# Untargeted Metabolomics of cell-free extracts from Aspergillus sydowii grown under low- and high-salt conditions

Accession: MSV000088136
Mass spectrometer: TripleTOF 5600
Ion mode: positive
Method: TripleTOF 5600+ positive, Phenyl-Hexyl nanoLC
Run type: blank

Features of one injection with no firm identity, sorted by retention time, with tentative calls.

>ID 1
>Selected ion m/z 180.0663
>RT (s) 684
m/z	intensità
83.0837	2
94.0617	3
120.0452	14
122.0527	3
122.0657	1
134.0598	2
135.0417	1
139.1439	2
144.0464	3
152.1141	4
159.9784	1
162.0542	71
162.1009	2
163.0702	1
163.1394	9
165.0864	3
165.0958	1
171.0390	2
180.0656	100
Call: Ion formula probably C9H10NO3+. This scan alone may not settle the call.

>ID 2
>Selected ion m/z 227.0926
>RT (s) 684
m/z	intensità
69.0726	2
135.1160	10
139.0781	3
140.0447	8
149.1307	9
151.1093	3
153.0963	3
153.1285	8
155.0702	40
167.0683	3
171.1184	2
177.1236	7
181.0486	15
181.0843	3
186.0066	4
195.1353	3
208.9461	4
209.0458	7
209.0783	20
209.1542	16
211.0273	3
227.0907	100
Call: C11H15O5+; most likely C11H14O5 as [M+H]+. No structure assigned.

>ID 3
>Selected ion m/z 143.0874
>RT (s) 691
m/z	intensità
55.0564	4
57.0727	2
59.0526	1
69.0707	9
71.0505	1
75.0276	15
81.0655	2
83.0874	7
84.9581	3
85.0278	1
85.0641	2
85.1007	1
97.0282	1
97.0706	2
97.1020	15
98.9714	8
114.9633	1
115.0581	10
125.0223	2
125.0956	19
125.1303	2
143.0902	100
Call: Formula: undetermined. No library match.

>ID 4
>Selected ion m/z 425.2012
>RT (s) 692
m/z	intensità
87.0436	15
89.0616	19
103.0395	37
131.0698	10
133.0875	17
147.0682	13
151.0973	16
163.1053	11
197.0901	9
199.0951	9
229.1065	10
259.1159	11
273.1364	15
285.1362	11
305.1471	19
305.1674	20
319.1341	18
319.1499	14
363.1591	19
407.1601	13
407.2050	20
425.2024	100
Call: By mass alone: 103.0395 C4H7O3+, 87.0436 C4H7O2+. Formula: undetermined. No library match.

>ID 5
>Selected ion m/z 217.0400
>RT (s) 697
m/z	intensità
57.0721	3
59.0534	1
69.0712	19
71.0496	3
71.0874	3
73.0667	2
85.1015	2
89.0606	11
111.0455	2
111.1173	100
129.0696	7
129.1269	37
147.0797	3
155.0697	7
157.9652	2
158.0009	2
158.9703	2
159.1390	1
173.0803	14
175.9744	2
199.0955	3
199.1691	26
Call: By mass alone: 89.0606 C4H9O2+, 69.0712 C5H9+. Formula: undetermined. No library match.

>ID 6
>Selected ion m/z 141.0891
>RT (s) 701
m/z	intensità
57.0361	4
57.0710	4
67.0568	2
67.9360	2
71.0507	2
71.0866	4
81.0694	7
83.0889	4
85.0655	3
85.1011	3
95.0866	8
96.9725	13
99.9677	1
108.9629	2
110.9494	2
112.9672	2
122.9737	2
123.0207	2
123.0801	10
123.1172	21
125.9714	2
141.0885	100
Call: By mass alone: 85.1011 C6H13+, 71.0866 C5H11+, 57.0710 C4H9+. Formula: undetermined. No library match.

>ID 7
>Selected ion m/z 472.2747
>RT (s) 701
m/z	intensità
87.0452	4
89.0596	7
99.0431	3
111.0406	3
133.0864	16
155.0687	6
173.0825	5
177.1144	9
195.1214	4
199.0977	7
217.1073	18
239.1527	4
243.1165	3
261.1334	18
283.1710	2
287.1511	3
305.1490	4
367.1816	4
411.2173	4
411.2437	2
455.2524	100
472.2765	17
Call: C20H42NO11+; most likely C20H38O11 as [M+NH4]+. No structure assigned.
Peak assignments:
472.2765 C20H42NO11+ (precursor)
455.2524 C20H39O11+ (loss of NH3)
217.1073 C10H17O5+
199.0977 C10H15O4+
177.1144 C8H17O4+
173.0825 C8H13O4+
133.0864 C6H13O3+
89.0596 C4H9O2+
87.0452 C4H7O2+

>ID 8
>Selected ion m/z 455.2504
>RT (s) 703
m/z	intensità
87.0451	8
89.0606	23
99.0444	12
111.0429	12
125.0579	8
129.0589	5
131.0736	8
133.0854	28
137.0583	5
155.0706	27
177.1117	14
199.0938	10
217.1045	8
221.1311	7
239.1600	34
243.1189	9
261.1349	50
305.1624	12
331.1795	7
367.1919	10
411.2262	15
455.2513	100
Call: Ion formula probably C20H39O11+.
Peak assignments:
455.2513 C20H39O11+ (precursor)
411.2262 C18H35O10+ (loss of C2H4O)
305.1624 C14H25O7+
261.1349 C12H21O6+
243.1189 C19H15+
177.1117 C8H17O4+
155.0706 C8H11O3+
133.0854 C6H13O3+
99.0444 C5H7O2+
89.0606 C4H9O2+
87.0451 C4H7O2+

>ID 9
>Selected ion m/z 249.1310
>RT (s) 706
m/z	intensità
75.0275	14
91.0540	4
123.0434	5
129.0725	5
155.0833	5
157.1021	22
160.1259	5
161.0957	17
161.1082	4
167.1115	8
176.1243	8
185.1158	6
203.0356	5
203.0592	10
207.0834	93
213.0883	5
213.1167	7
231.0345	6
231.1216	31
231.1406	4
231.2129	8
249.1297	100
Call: Ion formula probably C15H21OS+.
Peak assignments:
249.1297 C15H21OS+ (precursor)
231.1216 C15H19S+ (loss of H2O)
207.0834 C12H15OS+ (loss of C3H6)
161.0957 C11H13O+ (loss of C4H8S)
157.1021 C12H13+ (loss of C3H8OS)
129.0725 C7H13S+
75.0275 C3H7S+

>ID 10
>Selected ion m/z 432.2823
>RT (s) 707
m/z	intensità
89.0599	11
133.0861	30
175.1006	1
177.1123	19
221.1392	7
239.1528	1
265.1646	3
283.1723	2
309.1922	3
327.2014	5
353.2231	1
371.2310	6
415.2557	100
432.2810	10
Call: Likely Nonaethylene glycol, OCCOCCOCCOCCOCCOCCOCCOCCOCCO (C18H38O10, [M+NH4]+). Likely class: Organooxygen compounds.
Peak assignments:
432.2810 C18H42NO10+ (precursor)
415.2557 C18H39O10+ (loss of NH3)
371.2310 C16H35O9+ (loss of C2H7NO)
327.2014 C14H31O8+
221.1392 C10H21O5+
177.1123 C8H17O4+
133.0861 C6H13O3+
89.0599 C4H9O2+
Candidates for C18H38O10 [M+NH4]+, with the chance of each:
Nonaethylene glycol, OCCOCCOCCOCCOCCOCCOCCOCCOCCO, p=86%
not listed, p=14%

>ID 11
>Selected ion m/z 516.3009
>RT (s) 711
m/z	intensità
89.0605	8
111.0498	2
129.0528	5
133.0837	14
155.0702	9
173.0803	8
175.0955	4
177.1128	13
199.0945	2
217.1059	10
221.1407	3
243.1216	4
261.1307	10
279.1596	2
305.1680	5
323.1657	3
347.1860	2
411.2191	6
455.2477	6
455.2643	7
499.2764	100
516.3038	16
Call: Losses from the precursor: NH3 to 499.2764. By mass alone: 89.0605 C4H9O2+. Formula: undetermined. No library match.

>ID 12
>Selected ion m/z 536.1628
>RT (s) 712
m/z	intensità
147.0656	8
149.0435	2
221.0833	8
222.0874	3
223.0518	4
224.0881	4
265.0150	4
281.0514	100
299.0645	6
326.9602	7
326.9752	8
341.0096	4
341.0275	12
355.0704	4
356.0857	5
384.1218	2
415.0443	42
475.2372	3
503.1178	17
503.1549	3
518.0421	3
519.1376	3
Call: Reads as siloxane background ion.

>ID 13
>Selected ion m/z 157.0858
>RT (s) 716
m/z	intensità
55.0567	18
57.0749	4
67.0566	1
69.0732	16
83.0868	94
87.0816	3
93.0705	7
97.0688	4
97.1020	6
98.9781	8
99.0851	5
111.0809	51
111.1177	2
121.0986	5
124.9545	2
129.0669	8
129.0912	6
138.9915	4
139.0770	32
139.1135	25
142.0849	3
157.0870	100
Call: Composition C8H13O3+; not identified further. This scan alone may not settle the call.
Peak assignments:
157.0870 C8H13O3+ (precursor)
139.0770 C8H11O2+ (loss of H2O)
129.0912 C7H13O2+ (loss of CO)
111.0809 C7H11O+ (loss of CH2O2)
93.0705 C7H9+ (loss of CH2O2 + H2O)
83.0868 C6H11+ (loss of C2H2O3)

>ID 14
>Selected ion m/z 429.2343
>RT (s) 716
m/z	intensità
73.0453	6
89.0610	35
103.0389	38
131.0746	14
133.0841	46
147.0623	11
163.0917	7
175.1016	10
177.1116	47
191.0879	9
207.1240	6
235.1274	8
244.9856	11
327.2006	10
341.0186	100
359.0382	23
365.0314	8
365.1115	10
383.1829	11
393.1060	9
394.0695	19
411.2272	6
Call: Composition C18H37O11+; not identified further. Some main peaks are unassigned, so the spectrum may be mixed.

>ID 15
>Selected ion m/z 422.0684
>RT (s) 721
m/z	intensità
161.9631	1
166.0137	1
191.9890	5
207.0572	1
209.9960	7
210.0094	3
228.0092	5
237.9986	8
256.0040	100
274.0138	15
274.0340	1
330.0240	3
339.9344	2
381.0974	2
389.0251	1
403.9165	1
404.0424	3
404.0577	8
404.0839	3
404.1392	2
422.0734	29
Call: Tentative formulas, best first: C14H20N3O8S2+ (score 0.20, explains 80%); C20H17NNaO6S+ (score 0.14, explains 78%). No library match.

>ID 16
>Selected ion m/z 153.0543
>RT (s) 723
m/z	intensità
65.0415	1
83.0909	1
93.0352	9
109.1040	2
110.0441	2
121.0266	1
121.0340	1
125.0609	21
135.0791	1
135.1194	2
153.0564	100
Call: Tentative formulas, best first: C8H9O3+ (score 0.74, explains 46%). If right, neutral C8H8O3, [M+H]+. Under C8H9O3+: assigned ions: 125.0609 C7H9O2+, 93.0352 C6H5O+. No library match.

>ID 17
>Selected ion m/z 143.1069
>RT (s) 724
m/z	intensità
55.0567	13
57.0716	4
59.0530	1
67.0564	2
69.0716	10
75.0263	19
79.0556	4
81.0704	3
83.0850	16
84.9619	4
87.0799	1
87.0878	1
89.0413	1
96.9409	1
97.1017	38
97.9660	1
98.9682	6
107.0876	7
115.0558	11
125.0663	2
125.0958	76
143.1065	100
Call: Losses from the precursor: H2O to 125.0958, CH2O2 to 97.1017, C2H4O2 to 83.0850. Tentative formulas, best first: C8H15O2+ (score 0.94, explains 48%). If right, neutral C8H14O2, [M+H]+. Under C8H15O2+: peaks explained: 125.0958 C8H13O+, 97.1017 C7H13+, 83.0850 C6H11+, 79.0556 C6H7+, 69.0716 C5H9+. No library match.

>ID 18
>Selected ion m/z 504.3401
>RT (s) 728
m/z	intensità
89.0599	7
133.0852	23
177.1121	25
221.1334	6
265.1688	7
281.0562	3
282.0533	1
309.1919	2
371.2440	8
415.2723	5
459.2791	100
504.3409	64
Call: Ion formula probably C22H50NO11+.
Peak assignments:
504.3409 C22H50NO11+ (precursor)
459.2791 C20H43O11+ (loss of C2H7N)
415.2723 C22H39O7+ (loss of H11NO4)
371.2440 C20H35O6+
221.1334 C17H17+
177.1121 C8H17O4+
89.0599 C4H9O2+
Candidates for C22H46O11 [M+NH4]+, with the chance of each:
CCOCCOCCOCCOCCOCCOCCOCCOCCOCCOCCO, p=43%
not listed, p=57%

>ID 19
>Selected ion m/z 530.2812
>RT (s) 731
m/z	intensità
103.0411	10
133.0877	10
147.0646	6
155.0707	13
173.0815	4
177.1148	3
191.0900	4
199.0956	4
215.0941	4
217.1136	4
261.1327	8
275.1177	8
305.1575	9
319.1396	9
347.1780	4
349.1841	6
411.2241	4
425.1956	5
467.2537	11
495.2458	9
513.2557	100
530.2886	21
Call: Losses from the precursor: NH3 to 513.2557. Tentative formulas, best first: C29H38F2N3O4+ (score 0.14, explains 100%). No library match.

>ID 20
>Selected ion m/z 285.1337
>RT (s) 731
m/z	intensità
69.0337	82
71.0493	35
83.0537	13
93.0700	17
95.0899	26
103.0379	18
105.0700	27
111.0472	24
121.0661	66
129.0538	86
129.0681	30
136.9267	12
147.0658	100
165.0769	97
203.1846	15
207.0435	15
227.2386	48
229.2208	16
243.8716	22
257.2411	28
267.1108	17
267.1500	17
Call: Losses from the precursor: C6H12O6 to 105.0700. Formula: undetermined. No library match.

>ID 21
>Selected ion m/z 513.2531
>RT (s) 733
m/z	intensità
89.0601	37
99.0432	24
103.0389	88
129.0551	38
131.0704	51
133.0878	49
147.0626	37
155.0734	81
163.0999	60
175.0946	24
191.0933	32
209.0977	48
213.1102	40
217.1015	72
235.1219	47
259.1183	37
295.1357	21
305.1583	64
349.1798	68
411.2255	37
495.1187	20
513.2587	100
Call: By mass alone: 103.0389 C4H7O3+, 89.0601 C4H9O2+. Formula: undetermined. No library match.

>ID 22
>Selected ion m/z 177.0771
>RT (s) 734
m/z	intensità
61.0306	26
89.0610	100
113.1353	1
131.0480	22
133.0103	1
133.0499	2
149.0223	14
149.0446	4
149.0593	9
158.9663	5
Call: By mass alone: 89.0610 C4H9O2+. Tentative formulas, best first: C7H13O5+ (score 0.21, explains 39%). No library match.
